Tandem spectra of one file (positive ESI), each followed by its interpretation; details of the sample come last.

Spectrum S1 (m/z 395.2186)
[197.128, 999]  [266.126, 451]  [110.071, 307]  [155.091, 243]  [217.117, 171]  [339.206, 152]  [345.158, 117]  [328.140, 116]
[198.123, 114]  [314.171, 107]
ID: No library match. Formula candidates: C19H28N6NaO2+, score 0.35. Small ions: 110.071 C5H8N3+. Often a marker: 110.071 (histidine immonium); isomers are possible. RT = 123 s

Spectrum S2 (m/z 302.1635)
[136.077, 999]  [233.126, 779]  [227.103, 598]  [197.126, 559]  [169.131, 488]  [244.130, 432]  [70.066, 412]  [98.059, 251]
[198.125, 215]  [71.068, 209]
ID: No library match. No confident formula. Small ions: 70.066 C4H8N+. Often a marker: 70.066 (proline immonium); isomers are possible. RT = 129 s

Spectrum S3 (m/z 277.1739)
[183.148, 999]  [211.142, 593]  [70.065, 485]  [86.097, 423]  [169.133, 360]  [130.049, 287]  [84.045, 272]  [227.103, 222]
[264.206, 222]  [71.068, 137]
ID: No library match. No confident formula. Small ions: 130.049 C5H8NO3+, 86.097 C5H12N+, 70.065 C4H8N+. Often a marker: 86.097 (leucine or isoleucine immonium), 70.065 (proline immonium); isomers are possible. RT = 135 s

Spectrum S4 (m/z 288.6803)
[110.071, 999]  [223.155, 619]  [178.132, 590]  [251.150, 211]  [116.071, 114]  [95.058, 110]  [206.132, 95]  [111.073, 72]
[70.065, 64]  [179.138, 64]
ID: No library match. No confident formula. Small ions: 70.065 C4H8N+. RT = 148 s

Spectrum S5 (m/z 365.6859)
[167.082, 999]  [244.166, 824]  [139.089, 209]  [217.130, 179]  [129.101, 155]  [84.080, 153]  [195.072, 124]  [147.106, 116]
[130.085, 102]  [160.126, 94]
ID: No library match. No confident formula. Small ions: 84.080 C5H10N+. Often a marker: 84.080 (lysine or pipecolate immonium); isomers are possible. RT = 159 s

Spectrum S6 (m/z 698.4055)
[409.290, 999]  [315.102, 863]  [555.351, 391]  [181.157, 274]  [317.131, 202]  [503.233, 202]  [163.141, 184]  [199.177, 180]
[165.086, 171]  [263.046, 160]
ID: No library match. No confident formula. RT = 327 s

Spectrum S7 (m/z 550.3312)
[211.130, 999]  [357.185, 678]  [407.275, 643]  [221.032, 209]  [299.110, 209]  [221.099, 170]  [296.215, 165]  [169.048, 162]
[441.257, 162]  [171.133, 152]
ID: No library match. No confident formula. RT = 339 s

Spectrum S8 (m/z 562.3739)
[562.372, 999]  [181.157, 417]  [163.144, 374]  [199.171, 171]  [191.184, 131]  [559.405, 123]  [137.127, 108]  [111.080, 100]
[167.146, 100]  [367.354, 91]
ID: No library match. No confident formula. Small ions: 111.080 C7H11O+. RT = 380 s

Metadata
Sample origin: Pseudomonas aeruginosa
Acquired on: microTOF LC
Study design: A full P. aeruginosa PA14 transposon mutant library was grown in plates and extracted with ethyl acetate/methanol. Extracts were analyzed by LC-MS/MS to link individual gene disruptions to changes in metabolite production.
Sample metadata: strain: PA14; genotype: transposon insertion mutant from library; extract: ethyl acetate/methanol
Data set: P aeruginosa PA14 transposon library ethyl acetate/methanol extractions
